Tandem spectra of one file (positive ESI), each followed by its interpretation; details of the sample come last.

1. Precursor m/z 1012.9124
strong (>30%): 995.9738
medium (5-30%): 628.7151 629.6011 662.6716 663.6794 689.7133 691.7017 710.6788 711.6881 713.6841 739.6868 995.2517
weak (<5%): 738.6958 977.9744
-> Best ion formula, uncertain: C65H120NO6+. What was isolated is the M+2 isotope of that ion. Eluted at 4354 s.

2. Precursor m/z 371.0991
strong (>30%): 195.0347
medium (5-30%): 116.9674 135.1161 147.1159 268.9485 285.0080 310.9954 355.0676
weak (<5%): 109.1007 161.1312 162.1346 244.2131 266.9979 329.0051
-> By mass alone: 147.1159 C11H15+, 135.1161 C10H15+. Eluted at 4341 s.

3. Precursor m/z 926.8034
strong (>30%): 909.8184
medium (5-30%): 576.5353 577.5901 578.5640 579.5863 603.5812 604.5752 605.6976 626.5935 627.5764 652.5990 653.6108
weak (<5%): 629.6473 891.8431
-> Best ion formula, uncertain: C57H109NNaO6+. Another ion of the same compound would help confirm this. Eluted at 4181 s.

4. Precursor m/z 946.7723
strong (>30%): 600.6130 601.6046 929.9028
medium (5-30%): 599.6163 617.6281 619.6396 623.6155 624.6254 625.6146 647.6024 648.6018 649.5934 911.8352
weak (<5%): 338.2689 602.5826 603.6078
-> Best ion formula, uncertain: C61H102NO6+. What was isolated is the M+2 isotope of that ion. Eluted at 4066 s.

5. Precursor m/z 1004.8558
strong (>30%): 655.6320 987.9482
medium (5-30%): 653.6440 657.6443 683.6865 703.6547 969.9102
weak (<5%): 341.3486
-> Best ion formula, uncertain: C65H114NO6+. Much of the strong signal is not assigned to this ion. Eluted at 4256 s.

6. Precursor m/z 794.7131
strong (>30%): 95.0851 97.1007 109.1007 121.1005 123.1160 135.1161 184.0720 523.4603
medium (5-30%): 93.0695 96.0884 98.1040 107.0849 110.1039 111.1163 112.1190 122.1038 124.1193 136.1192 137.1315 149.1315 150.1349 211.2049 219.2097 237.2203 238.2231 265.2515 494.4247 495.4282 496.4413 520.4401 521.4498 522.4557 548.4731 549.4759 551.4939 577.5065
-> By mass alone: 149.1315 C11H17+, 137.1315 C10H17+, 135.1161 C10H15+, 123.1160 C9H15+, 121.1005 C9H13+, 111.1163 C8H15+, 109.1007 C8H13+, 107.0849 C8H11+, 97.1007 C7H13+, 95.0851 C7H11+, 93.0695 C7H9+. Eluted at 4065 s.

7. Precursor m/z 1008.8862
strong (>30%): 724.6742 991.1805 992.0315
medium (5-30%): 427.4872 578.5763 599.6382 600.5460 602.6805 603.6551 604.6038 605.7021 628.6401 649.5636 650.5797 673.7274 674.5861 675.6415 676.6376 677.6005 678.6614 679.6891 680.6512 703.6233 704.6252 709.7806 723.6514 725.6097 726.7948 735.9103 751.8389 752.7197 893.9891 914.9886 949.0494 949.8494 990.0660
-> Best ion formula, uncertain: C65H118NO6+. Eluted at 4233 s.

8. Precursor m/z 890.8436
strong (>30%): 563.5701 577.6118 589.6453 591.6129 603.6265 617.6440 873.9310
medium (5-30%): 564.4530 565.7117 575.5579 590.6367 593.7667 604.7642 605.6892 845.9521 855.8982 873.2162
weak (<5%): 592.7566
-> Best ion formula, uncertain: C57H112NO5+. A better scan would help confirm this. Eluted at 4320 s.

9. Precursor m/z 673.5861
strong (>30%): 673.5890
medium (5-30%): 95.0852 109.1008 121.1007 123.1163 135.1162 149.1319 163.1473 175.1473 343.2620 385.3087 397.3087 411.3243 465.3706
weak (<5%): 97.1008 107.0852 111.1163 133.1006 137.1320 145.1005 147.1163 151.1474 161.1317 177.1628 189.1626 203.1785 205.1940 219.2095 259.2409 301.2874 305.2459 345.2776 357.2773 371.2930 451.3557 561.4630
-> Best ion formula, uncertain: C47H77O2+. Eluted at 4279 s.
Peak formulas, by exact mass: 95.0852 C7H11+ | 97.1008 C7H13+ | 107.0852 C8H11+ | 109.1008 C8H13+ | 111.1163 C8H15+ | 121.1007 C9H13+ | 123.1163 C9H15+ | 133.1006 C10H13+ | 135.1162 C10H15+ | 137.1320 C10H17+ | 145.1005 C11H13+ | 147.1163 C11H15+ | 149.1319 C11H17+ | 151.1474 C11H19+ | 161.1317 C12H17+ | 163.1473 C12H19+ | 175.1473 C13H19+ | 177.1628 C13H21+ | 189.1626 C14H21+ | 203.1785 C15H23+ | 205.1940 C15H25+ | 219.2095 C16H27+ | 259.2409 C19H31+ | 301.2874 C22H37+ | 305.2459 C20H33O2+ | 343.2620 C23H35O2+ | 345.2776 C23H37O2+ | 357.2773 C24H37O2+ | 371.2930 C25H39O2+ | 385.3087 C26H41O2+ | 397.3087 C27H41O2+ | 411.3243 C28H43O2+ | 451.3557 C31H47O2+ | 465.3706 C32H49O2+ | 561.4630 C39H61O2+ | 673.5890 C47H77O2+ precursor

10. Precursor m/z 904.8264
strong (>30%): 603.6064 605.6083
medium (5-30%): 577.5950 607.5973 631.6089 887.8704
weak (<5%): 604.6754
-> Best ion formula, uncertain: C57H110NO6+. Eluted at 4310 s.
Peak formulas, by exact mass: 603.6064 C41H79O2+ | 607.5973 C40H79O3+

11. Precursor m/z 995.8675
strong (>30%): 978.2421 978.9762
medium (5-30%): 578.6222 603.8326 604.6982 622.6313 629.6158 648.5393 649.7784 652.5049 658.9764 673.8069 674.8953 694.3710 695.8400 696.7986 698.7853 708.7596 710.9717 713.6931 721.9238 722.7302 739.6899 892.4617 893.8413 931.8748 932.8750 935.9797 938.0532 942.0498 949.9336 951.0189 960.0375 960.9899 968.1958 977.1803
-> Best ion formula, uncertain: C63H115N2O6+. Another ion of the same compound would help confirm this. Eluted at 4277 s.

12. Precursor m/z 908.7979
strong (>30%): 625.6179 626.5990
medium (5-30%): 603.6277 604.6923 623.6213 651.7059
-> Best ion formula, uncertain: C59H106NO5+. Another ion of the same compound would help confirm this. Eluted at 4234 s.

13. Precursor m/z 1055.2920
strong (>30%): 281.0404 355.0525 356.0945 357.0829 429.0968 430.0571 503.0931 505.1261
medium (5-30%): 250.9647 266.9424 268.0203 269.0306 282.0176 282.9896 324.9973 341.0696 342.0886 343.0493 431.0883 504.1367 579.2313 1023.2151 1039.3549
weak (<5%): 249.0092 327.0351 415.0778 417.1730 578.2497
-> Likely siloxane background ion. A better scan would help confirm this. Eluted at 4043 s.

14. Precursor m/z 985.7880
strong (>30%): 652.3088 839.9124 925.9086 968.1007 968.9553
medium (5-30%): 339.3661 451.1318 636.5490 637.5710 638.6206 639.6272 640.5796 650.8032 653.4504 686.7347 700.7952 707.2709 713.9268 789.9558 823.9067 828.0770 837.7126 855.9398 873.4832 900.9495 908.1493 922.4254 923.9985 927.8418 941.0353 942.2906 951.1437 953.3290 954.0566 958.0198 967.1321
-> Best ion formula, uncertain: C63H105N2O6+. Another ion of the same compound would help confirm this. Eluted at 4099 s.

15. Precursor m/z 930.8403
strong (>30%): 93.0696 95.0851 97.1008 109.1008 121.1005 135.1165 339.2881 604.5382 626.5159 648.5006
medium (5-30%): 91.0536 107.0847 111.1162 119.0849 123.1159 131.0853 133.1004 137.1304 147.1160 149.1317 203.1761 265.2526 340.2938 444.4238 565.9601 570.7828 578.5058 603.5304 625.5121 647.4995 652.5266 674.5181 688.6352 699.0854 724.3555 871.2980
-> Best ion formula, uncertain: C59H112NO6+. Eluted at 4188 s.
Peak formulas, by exact mass: 91.0536 C7H7+ | 93.0696 C7H9+ | 95.0851 C7H11+ | 97.1008 C7H13+ | 107.0847 C8H11+ | 109.1008 C8H13+ | 111.1162 C8H15+ | 119.0849 C9H11+ | 121.1005 C9H13+ | 123.1159 C9H15+ | 131.0853 C10H11+ | 133.1004 C10H13+ | 135.1165 C10H15+ | 147.1160 C11H15+ | 149.1317 C11H17+ | 339.2881 C21H39O3+ | 603.5304 C39H71O4+ | 604.5382 C39H72O4+• | 688.6352 C45H84O4+•

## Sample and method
Source: Mus musculus
Acquired on: LTQ Orbitrap Velos Pro
Time: 7 days
Material: lung
Method: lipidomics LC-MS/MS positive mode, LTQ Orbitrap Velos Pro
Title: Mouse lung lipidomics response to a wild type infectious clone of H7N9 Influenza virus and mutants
